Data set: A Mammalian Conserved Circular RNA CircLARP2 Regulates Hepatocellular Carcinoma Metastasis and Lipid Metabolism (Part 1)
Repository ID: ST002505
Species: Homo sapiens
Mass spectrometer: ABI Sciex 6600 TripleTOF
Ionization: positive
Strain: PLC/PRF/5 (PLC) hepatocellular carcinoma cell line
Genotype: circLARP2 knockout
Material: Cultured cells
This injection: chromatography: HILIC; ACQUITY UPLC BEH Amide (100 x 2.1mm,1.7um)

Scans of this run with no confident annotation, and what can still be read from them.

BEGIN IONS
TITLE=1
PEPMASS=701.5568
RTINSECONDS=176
184.072 100 C5H15NO4P+
701.566 11 C39H78N2O6P+ (precursor)
END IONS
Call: Lipid SM 34:2;O2 (C39H77N2O6P, [M+H]+); chains and positions are not fixed. This scan alone may not settle the call.

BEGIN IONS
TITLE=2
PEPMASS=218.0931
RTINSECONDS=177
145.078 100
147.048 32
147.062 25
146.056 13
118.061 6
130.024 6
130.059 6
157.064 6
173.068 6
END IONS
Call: Ion formula C11H12N3O2+; adduct and structure open. This scan alone may not settle the call. Much of the strong signal is not assigned to this ion.

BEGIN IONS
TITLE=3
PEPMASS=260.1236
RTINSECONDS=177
96.056 100 C4H6N3+
57.034 6 C3H5O+
69.038 4
73.029 4
128.081 4
END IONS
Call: Best ion formula, uncertain: C10H18N3O5+.

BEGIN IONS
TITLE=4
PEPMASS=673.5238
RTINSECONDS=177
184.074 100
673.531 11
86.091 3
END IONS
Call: C37H74N2O6P+; most likely C37H73N2O6P as [M+H]+. No structure assigned.

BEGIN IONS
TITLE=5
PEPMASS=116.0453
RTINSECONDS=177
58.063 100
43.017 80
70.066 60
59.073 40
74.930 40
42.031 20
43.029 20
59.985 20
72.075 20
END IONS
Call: Best ion formula, uncertain: C3H6N3O2+. Possibly formed in the source. Much of the strong signal is not assigned to this ion.

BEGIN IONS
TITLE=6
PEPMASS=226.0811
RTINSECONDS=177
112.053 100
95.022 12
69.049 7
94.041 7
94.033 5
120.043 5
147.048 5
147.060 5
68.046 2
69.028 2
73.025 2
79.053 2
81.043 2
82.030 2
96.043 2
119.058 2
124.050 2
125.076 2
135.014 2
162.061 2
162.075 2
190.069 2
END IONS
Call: Unassigned.

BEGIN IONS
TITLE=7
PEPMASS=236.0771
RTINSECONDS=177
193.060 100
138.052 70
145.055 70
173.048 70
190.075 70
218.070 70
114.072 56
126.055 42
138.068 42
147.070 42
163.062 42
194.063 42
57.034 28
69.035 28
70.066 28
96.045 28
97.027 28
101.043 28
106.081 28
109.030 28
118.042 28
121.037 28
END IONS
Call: Best ion formula, uncertain: C9H10N5O3+.

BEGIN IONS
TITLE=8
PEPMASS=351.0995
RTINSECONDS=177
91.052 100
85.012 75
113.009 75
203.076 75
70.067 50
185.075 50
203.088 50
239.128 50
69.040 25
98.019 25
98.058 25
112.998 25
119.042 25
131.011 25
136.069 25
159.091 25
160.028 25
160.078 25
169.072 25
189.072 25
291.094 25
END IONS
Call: Best ion formula, uncertain: C16H19N2O5S+. This spectrum alone may not be enough to confirm it.

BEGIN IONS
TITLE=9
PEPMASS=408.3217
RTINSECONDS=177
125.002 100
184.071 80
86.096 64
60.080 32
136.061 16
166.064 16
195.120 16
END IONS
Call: By mass alone: 86.096 C5H12N+, 60.080 C3H10N+.

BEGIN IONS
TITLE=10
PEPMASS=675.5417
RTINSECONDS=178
184.072 100 C5H15NO4P+
675.546 7 C37H76N2O6P+ (precursor)
END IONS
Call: Ion formula C37H76N2O6P+; adduct and structure open. This scan alone may not settle the call.

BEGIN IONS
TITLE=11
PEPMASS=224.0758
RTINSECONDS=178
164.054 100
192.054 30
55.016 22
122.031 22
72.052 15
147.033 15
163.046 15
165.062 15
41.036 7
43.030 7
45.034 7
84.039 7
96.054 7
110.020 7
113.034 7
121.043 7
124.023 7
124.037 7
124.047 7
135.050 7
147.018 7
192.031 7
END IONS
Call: Precursor loses C2H4O2 to 164.054. By mass alone: 55.016 C3H3O+, 45.034 C2H5O+.

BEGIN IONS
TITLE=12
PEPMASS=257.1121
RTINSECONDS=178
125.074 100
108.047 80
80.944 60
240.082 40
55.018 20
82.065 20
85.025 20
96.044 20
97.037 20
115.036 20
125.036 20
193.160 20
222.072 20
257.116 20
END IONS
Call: Best ion formula, uncertain: C11H17N2O5+. This scan alone may not settle the call. Much of the strong signal is not assigned to this ion.

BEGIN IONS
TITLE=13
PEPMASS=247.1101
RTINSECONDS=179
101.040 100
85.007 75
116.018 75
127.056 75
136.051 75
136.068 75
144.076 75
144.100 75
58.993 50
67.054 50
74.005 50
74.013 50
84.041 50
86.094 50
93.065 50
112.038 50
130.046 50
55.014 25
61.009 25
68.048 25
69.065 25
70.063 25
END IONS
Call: Best ion formula, uncertain: C10H19N2O3S+. This spectrum alone may not be enough to confirm it.

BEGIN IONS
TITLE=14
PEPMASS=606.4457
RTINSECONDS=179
606.444 100 C32H65NO7P+ (precursor)
184.074 60
104.104 44
588.443 17 C32H63NO6P+
588.419 13
423.393 4
80.944 2
124.997 2
254.823 2
256.812 2
258.101 2
283.035 2
316.765 2
372.697 2
423.373 2
529.357 2
529.389 2
604.577 2
END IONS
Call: A weak lead: LPC 24:1, C32H64NO7P, [M+H]+.

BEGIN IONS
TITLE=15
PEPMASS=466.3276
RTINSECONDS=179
466.333 100 C23H49NO6P+ (precursor)
104.107 29 C5H14NO+
181.035 10
184.065 9
240.109 9
86.096 6 C5H12N+
294.314 5 C20H40N+
124.995 3
166.058 2
312.336 2
448.315 2 C23H47NO5P+
44.048 1
60.080 1 C3H10N+
392.287 1
448.291 1
57.065 1
80.948 1
84.079 1
98.984 1
105.135 1
136.059 1
155.010 1
END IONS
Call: C23H49NO6P+; most likely C23H48NO6P as [M+H]+. No structure assigned. Class: Glycerophospholipids.

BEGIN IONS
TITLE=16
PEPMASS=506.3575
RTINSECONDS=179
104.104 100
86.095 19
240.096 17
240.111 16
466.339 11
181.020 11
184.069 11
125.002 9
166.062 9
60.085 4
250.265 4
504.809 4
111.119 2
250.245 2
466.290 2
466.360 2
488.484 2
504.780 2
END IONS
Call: Ion formula C26H53NO6P+; adduct and structure open. This scan alone may not settle the call.

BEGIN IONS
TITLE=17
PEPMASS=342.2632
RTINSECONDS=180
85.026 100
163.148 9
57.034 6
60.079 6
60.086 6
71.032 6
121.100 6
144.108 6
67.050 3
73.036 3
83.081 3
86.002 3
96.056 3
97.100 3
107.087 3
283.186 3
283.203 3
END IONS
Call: Ion formula C19H36NO4+; adduct and structure open. This scan alone may not settle the call. Much of the strong signal is not assigned to this ion.

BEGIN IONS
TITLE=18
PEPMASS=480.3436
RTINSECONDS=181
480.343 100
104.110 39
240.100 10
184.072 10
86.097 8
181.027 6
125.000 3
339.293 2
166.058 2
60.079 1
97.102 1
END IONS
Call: Ion formula C24H51NO6P+; adduct and structure open.

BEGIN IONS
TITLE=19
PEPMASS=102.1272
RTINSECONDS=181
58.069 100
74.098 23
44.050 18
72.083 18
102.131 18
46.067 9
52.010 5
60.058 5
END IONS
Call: Ion formula C6H16N+; adduct and structure open. This scan alone may not settle the call. Much of the strong signal is not assigned to this ion.

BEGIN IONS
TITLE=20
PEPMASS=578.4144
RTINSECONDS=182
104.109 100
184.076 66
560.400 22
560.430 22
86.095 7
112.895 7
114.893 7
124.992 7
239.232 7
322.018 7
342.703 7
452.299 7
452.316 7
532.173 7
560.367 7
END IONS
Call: Best ion formula, uncertain: C30H61NO7P+. This scan alone may not settle the call.

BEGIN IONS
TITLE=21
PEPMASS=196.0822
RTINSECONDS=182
181.059 100
152.056 42 C5H6N5O+
153.067 11
165.060 7
165.074 7
94.036 4
164.058 4
178.067 4
180.055 4
END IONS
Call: C7H10N5O2+; most likely C7H9N5O2 as [M+H]+. No structure assigned. This scan alone may not settle the call.

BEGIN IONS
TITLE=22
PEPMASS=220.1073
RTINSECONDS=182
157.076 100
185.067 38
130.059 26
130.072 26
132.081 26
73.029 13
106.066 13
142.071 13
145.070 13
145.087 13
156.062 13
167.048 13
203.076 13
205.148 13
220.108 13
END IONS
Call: By mass alone: 132.081 C9H10N+, 73.029 C3H5O2+.
